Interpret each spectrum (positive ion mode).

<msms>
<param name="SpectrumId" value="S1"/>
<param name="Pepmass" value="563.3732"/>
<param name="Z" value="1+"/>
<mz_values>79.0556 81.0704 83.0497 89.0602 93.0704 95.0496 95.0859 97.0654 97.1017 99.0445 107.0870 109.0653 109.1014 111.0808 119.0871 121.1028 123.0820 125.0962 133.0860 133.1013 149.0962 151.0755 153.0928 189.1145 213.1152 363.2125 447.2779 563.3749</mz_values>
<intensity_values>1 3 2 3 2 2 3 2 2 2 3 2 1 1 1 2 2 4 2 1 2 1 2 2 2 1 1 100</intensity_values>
<annotation>"" "C6H9+" "C5H7O+" "C4H9O2+" "C7H9+" "C6H7O+" "C7H11+" "C6H9O+" "C7H13+" "C5H7O2+" "" "C7H9O+" "C8H13+" "C7H11O+" "" "" "" "" "" "" "C10H13O+" "C9H11O2+" "" "" "" "" "" "C27H56NaO10+ precursor"</annotation>
</msms>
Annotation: Tentatively PPG (9), CC(O)COC(C)COC(C)COC(C)COC(C)COC(C)COC(C)COC(C)COC(C)CO (C27H56O10, [M+Na]+). This ion alone may not settle the call. tR 4.2 min.

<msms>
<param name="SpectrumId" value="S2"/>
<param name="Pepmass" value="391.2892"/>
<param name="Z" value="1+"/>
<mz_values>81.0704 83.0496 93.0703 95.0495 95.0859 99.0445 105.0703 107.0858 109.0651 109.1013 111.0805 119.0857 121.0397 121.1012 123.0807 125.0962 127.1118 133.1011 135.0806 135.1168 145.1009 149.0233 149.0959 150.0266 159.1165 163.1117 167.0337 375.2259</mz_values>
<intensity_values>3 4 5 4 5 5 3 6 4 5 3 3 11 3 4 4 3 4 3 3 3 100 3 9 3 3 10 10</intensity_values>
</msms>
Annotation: Low-mass fragments fit 107.0858 C8H11+, 99.0445 C5H7O2+. Formula: undetermined. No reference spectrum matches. tR 4.2 min.

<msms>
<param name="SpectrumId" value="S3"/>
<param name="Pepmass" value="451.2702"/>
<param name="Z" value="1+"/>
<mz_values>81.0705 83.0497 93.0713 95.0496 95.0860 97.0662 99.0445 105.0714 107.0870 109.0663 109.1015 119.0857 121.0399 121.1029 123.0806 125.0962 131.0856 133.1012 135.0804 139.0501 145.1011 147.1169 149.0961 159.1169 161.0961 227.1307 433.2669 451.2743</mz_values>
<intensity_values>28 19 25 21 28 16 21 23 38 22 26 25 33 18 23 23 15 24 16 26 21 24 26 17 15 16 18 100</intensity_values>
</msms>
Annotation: Low-mass fragments fit 159.1169 C12H15+, 147.1169 C11H15+, 145.1011 C11H13+, 139.0501 C6H7N2O2+, 131.0856 C10H11+, 119.0857 C9H11+, 109.1015 C8H13+, 99.0445 C5H7O2+, 95.0860 C7H11+, 95.0496 C6H7O+, 83.0497 C5H7O+, 81.0705 C6H9+. Formula: undetermined. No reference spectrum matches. tR 4.2 min.

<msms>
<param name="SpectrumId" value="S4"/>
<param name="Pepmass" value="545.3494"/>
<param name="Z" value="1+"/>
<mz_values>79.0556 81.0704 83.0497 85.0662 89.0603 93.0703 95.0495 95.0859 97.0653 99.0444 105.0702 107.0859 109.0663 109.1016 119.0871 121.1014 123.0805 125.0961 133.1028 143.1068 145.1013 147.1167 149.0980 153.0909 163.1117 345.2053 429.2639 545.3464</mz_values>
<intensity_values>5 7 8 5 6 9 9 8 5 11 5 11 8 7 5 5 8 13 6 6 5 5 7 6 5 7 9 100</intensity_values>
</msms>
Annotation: Low-mass fragments fit 147.1167 C11H15+, 145.1013 C11H13+, 143.1068 C8H15O2+, 109.1016 C8H13+, 107.0859 C8H11+, 105.0702 C8H9+, 99.0444 C5H7O2+, 97.0653 C6H9O+, 95.0859 C7H11+, 95.0495 C6H7O+, 93.0703 C7H9+, 89.0603 C4H9O2+, 83.0497 C5H7O+, 81.0704 C6H9+. Commonly read as 89.0603 (polyethylene glycol unit), though other structures fit. Formula: undetermined. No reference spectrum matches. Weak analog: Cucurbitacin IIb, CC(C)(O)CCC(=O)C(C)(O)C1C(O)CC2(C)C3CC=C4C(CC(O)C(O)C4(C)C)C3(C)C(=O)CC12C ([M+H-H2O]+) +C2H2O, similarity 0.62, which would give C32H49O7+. tR 4.1 min.

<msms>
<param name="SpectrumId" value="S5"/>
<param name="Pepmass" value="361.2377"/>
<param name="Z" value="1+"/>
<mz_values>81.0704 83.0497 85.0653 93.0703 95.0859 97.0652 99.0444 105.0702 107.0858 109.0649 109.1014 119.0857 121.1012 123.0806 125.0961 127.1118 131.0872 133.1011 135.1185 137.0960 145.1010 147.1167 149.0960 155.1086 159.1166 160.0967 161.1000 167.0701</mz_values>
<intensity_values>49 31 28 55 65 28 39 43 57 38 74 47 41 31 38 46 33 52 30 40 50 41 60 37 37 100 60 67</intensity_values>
<annotation>"C6H9+" "C5H7O+" "C5H9O+" "C7H9+" "C7H11+" "C6H9O+" "C5H7O2+" "C8H9+" "C8H11+" "C7H9O+" "C8H13+" "C9H11+" "" "" "" "C8H15O+" "" "" "" "C9H13O+" "C11H13+" "C11H15+" "C10H13O+" "" "C12H15+" "" "" "C9H11O3+ loss of C13H22O"</annotation>
</msms>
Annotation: Ion formula C22H33O4+; adduct and structure open. tR 4.2 min.

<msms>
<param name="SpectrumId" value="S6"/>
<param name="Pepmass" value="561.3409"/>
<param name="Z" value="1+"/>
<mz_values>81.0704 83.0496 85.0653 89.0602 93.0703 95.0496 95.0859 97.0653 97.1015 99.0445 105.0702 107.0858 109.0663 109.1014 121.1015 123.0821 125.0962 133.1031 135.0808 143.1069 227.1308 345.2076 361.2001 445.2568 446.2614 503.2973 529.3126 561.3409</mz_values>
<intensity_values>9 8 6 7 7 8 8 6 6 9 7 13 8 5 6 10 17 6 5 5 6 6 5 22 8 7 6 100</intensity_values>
<annotation>"C6H9+" "C5H7O+" "C5H9O+" "" "C7H9+" "C6H7O+" "C7H11+" "C6H9O+" "C7H13+" "C5H7O2+" "C8H9+" "C8H11+" "" "C8H13+" "" "" "" "" "" "C8H15O2+" "" "C21H29O4+" "" "C24H38NaO6+ loss of C6H12O2" "" "C27H44NaO7+ loss of C3H6O" "C29H46NaO7+ loss of CH4O" "C30H50NaO8+ precursor"</annotation>
</msms>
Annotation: Ion C30H50NaO8+, likely [M+Na]+ of C30H50O8; structure open. tR 4.1 min.

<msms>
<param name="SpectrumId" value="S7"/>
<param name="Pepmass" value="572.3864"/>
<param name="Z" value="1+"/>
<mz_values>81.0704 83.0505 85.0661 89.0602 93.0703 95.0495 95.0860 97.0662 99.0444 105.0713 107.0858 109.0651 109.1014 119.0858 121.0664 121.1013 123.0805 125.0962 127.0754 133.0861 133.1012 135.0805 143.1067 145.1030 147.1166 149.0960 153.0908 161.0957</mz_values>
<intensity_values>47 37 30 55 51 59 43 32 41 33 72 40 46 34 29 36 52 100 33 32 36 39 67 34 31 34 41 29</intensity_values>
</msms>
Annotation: Low-mass fragments fit 147.1166 C11H15+, 127.0754 C7H11O2+, 119.0858 C9H11+, 109.1014 C8H13+, 109.0651 C7H9O+, 107.0858 C8H11+, 99.0444 C5H7O2+, 95.0860 C7H11+, 95.0495 C6H7O+, 93.0703 C7H9+, 89.0602 C4H9O2+, 81.0704 C6H9+. Commonly read as 89.0602 (polyethylene glycol unit), though other structures fit. Formula: undetermined. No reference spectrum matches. tR 4.1 min.

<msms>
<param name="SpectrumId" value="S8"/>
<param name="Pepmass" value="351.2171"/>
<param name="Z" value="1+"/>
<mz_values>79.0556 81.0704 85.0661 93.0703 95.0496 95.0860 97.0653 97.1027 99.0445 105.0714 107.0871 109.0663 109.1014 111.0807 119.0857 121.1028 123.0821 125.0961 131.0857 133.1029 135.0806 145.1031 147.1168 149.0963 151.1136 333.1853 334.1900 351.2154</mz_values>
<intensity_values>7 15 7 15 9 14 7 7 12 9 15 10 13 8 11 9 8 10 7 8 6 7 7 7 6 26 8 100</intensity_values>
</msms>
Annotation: Tentative composition C20H31O5+. tR 4.2 min.

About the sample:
Source given for the study: environmental samples
Instrument: Q-Exactive
Preparation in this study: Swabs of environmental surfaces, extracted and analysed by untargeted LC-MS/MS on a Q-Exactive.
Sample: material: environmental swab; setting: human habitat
Project: MS Human Habitat Group 2
Keywords: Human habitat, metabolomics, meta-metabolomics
